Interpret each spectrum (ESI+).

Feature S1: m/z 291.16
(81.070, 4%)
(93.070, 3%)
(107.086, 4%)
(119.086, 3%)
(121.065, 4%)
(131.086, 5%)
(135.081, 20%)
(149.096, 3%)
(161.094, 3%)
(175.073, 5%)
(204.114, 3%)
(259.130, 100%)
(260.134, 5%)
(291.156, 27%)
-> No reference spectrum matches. Formula: undetermined. By mass alone: 135.081 C9H11O+, 131.086 C10H11+. Retention time: 3.1 min.

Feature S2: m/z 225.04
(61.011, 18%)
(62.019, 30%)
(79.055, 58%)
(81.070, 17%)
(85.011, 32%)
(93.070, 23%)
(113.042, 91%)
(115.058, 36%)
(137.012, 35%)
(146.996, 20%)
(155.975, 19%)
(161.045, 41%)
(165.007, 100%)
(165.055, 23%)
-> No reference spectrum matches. Formula: undetermined. By mass alone: 161.045 C6H9O5+, 79.055 C6H7+. Retention time: 3.1 min.

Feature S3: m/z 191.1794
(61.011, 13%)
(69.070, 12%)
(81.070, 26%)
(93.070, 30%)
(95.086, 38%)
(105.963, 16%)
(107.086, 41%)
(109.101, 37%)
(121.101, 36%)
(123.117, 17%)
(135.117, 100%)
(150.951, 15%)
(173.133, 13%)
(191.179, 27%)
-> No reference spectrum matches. Formula: undetermined. By mass alone: 135.117 C10H15+, 123.117 C9H15+, 109.101 C8H13+, 107.086 C8H11+, 95.086 C7H11+, 93.070 C7H9+, 81.070 C6H9+, 69.070 C5H9+. Retention time: 3.3 min.

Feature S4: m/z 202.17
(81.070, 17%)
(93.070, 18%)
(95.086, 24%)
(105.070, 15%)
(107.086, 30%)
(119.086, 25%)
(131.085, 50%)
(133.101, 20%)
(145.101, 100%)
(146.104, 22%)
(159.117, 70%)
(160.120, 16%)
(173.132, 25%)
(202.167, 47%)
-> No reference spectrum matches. Formula: undetermined. By mass alone: 173.132 C13H17+, 159.117 C12H15+, 145.101 C11H13+, 131.085 C10H11+. Retention time: 3.5 min.

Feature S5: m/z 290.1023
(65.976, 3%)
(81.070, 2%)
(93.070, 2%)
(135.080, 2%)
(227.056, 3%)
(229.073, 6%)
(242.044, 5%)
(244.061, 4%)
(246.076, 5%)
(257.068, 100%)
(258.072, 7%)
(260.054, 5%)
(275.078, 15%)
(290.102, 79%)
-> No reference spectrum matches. Formula: undetermined. Retention time: 3.5 min.

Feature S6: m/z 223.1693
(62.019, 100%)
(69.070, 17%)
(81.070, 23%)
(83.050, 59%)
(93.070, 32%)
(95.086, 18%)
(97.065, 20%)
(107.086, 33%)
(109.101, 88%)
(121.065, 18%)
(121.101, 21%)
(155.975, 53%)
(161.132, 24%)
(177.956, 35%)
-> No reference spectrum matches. Formula: undetermined. By mass alone: 121.065 C8H9O+, 109.101 C8H13+, 107.086 C8H11+, 97.065 C6H9O+, 95.086 C7H11+, 93.070 C7H9+, 83.050 C5H7O+, 81.070 C6H9+, 69.070 C5H9+. Retention time: 3.7 min.

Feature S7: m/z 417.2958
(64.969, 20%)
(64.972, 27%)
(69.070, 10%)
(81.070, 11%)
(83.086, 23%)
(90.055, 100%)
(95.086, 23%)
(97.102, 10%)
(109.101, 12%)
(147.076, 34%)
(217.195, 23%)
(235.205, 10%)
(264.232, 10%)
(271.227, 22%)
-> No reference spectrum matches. Formula: undetermined. By mass alone: 147.076 C5H11N2O3+, 109.101 C8H13+, 97.102 C7H13+, 95.086 C7H11+, 90.055 C3H8NO2+, 83.086 C6H11+, 81.070 C6H9+, 69.070 C5H9+. Retention time: 3.8 min.

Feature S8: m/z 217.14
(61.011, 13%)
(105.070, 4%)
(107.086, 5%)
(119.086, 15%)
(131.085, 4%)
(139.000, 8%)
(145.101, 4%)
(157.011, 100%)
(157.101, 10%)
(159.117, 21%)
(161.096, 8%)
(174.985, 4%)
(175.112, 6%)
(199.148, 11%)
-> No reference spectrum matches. Formula: undetermined. Retention time: 3.8 min.

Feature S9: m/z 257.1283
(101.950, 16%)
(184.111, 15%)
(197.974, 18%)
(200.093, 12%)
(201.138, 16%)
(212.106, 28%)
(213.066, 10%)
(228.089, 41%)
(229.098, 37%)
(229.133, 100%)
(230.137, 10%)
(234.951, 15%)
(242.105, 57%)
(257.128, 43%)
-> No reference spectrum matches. Formula: undetermined. Retention time: 3.8 min.

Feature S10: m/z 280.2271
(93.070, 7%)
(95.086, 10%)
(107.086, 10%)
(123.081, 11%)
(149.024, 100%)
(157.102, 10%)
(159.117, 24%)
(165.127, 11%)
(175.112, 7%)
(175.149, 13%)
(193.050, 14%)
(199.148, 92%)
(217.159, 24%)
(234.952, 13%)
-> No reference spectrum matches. Formula: undetermined. By mass alone: 165.127 C11H17O+, 123.081 C8H11O+, 107.086 C8H11+, 95.086 C7H11+, 93.070 C7H9+. Retention time: 3.9 min.

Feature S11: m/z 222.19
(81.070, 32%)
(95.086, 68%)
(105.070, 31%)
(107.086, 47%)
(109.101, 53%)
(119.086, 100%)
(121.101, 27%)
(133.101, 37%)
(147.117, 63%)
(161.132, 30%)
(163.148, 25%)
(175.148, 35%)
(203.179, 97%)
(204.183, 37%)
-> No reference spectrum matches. Formula: undetermined. Retention time: 3.9 min.

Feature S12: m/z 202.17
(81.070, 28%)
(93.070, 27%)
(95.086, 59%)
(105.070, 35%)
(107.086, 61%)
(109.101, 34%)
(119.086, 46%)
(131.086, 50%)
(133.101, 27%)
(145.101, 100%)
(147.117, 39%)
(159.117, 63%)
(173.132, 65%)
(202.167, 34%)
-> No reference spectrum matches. Formula: undetermined. By mass alone: 173.132 C13H17+, 159.117 C12H15+, 147.117 C11H15+, 145.101 C11H13+, 131.086 C10H11+. Retention time: 4.0 min.

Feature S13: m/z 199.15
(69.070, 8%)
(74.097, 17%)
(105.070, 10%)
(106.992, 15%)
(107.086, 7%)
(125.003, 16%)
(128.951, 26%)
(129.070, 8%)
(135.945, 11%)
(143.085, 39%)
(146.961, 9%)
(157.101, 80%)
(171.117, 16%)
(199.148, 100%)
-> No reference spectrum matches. Formula: undetermined. By mass alone: 171.117 C13H15+, 129.070 C10H9+, 107.086 C8H11+, 105.070 C8H9+, 69.070 C5H9+. Retention time: 4.1 min.

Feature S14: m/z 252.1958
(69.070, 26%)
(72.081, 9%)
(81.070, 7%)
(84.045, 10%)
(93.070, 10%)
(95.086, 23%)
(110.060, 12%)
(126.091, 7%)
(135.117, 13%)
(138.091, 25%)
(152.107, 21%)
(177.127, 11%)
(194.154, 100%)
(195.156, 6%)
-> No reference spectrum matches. Formula: undetermined. By mass alone: 152.107 C9H14NO+, 138.091 C8H12NO+, 135.117 C10H15+, 126.091 C7H12NO+, 110.060 C6H8NO+, 95.086 C7H11+, 93.070 C7H9+, 84.045 C4H6NO+, 81.070 C6H9+, 72.081 C4H10N+, 69.070 C5H9+. Retention time: 4.2 min.

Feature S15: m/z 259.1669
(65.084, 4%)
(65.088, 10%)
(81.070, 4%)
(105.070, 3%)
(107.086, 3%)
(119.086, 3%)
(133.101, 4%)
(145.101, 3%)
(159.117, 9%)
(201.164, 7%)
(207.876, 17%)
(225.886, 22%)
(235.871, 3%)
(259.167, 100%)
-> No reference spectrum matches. Formula: undetermined. By mass alone: 119.086 C9H11+, 107.086 C8H11+, 105.070 C8H9+, 81.070 C6H9+. Retention time: 4.2 min.

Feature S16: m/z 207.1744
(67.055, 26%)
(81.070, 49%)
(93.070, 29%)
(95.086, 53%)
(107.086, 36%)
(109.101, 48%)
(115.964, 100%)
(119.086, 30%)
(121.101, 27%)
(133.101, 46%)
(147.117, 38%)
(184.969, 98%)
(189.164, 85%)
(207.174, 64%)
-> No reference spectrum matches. Formula: undetermined. By mass alone: 147.117 C11H15+, 119.086 C9H11+, 109.101 C8H13+, 107.086 C8H11+, 95.086 C7H11+, 93.070 C7H9+, 81.070 C6H9+. Retention time: 4.4 min.

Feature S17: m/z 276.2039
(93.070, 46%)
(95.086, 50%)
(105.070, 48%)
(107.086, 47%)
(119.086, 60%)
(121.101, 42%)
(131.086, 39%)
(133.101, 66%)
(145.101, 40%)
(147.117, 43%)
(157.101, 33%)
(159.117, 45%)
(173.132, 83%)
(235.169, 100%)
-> Tentative composition C18H27O2+. What was isolated is the M+1 isotope of that ion. Estimated probability 0.72. Retention time: 4.4 min.

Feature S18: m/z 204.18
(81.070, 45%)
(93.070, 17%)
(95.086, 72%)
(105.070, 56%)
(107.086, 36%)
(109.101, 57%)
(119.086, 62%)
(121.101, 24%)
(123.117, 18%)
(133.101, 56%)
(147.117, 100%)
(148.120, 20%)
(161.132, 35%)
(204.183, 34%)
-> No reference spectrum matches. Formula: undetermined. Retention time: 4.5 min.

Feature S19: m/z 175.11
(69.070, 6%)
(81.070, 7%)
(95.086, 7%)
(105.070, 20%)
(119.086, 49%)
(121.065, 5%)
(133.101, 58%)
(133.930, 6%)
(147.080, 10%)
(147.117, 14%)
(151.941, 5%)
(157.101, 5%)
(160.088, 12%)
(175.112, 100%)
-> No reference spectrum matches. Formula: undetermined. By mass alone: 157.101 C12H13+, 147.117 C11H15+, 121.065 C8H9O+, 119.086 C9H11+, 105.070 C8H9+, 95.086 C7H11+, 81.070 C6H9+, 69.070 C5H9+. Retention time: 4.5 min.

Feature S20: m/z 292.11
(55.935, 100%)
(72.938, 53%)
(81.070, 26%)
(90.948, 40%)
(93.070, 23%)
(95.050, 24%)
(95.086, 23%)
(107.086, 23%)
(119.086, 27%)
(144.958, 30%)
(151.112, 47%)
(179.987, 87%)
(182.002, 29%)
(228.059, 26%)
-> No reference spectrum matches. Formula: undetermined. By mass alone: 151.112 C10H15O+, 119.086 C9H11+, 107.086 C8H11+, 95.086 C7H11+, 95.050 C6H7O+, 93.070 C7H9+, 81.070 C6H9+. Retention time: 4.5 min.

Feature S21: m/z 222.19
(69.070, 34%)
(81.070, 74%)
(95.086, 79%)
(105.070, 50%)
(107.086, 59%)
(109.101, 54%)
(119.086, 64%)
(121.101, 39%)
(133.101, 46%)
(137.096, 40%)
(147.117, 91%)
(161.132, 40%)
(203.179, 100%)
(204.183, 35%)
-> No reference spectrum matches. Formula: undetermined. Retention time: 4.5 min.

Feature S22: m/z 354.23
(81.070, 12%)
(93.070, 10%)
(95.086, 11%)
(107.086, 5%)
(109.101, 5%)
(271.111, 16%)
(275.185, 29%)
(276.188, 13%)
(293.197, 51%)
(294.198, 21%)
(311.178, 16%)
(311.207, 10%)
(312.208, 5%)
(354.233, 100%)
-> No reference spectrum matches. Formula: undetermined. By mass alone: 109.101 C8H13+, 107.086 C8H11+, 95.086 C7H11+, 93.070 C7H9+, 81.070 C6H9+. Retention time: 4.7 min.

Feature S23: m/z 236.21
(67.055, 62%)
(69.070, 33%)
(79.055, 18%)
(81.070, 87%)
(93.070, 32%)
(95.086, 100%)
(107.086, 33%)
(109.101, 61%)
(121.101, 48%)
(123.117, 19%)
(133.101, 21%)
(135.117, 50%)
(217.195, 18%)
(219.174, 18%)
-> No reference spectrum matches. Formula: undetermined. By mass alone: 69.070 C5H9+. Retention time: 4.7 min.

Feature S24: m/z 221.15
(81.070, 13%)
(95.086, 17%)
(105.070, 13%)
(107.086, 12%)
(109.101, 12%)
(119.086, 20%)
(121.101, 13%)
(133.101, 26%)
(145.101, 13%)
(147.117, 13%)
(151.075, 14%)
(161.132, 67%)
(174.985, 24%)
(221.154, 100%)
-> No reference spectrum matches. Formula: undetermined. By mass alone: 109.101 C8H13+, 95.086 C7H11+, 81.070 C6H9+. Retention time: 4.7 min.

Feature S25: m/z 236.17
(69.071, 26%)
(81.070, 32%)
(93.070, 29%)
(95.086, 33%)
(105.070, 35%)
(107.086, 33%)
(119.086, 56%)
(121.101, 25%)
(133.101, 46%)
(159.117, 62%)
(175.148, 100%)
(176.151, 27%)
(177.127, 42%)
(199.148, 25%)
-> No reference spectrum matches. Formula: undetermined. Retention time: 4.8 min.

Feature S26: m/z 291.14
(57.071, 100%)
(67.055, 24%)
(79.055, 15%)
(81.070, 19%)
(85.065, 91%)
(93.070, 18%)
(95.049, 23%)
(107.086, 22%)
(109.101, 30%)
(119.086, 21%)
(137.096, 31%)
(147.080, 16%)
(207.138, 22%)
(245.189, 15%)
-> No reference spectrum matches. Formula: undetermined. By mass alone: 137.096 C9H13O+, 119.086 C9H11+, 109.101 C8H13+, 107.086 C8H11+, 95.049 C6H7O+, 93.070 C7H9+, 85.065 C5H9O+, 81.070 C6H9+, 79.055 C6H7+, 67.055 C5H7+. Retention time: 4.8 min.

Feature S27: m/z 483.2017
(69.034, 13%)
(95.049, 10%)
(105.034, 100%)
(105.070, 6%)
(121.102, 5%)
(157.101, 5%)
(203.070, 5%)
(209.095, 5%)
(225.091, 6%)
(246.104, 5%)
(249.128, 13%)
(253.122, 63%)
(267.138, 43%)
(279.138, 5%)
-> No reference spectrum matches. Formula: undetermined. By mass alone: 105.070 C8H9+, 95.049 C6H7O+, 69.034 C4H5O+. Retention time: 4.9 min.

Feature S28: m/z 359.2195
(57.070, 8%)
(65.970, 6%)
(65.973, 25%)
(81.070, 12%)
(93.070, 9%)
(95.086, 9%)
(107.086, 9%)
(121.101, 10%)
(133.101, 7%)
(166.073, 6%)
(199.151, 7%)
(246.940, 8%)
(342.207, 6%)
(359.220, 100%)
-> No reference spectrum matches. Formula: undetermined. By mass alone: 107.086 C8H11+, 95.086 C7H11+, 93.070 C7H9+, 81.070 C6H9+, 57.070 C4H9+. Retention time: 5.3 min.

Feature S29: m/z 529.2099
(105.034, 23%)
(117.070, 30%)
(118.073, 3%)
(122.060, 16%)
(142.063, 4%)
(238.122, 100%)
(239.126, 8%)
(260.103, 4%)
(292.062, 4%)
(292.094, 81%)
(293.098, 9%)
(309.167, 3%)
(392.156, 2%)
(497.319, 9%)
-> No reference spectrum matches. Formula: undetermined. By mass alone: 122.060 C7H8NO+, 117.070 C9H9+. Retention time: 5.4 min.

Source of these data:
Organism or sample type: Euphorbiaceae
Acquired on: Q-Exactive Plus
Preparation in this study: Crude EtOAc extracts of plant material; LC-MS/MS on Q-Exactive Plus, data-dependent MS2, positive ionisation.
Method: Q-Exactive Plus, ddMS2, positive mode
Material: plant crude extract
Extract: ethyl acetate
Setting: New Caledonia
Data set: New Caledonian Euphorbiaceae part2
